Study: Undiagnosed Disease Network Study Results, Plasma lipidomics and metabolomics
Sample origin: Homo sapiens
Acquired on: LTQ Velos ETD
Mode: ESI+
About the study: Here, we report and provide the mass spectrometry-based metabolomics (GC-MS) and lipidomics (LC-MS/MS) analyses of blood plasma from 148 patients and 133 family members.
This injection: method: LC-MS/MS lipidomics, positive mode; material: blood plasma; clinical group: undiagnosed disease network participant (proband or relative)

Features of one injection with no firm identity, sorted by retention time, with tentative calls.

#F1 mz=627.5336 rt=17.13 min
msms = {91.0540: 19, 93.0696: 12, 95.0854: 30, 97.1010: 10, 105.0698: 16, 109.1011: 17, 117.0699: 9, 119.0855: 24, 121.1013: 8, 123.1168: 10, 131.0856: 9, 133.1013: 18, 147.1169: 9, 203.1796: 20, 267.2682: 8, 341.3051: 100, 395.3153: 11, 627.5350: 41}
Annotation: Tentative composition C41H71O4+.

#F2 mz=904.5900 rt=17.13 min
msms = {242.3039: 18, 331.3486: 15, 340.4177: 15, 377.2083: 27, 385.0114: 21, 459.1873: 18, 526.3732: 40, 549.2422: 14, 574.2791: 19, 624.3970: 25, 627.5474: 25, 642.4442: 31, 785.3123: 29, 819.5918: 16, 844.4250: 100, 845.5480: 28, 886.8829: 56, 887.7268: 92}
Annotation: Tentative composition C47H87NO13P+.

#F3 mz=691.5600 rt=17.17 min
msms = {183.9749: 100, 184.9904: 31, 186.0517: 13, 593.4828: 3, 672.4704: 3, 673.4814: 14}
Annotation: Reads as inorganic or metal-containing ion. This scan alone may not settle the call.
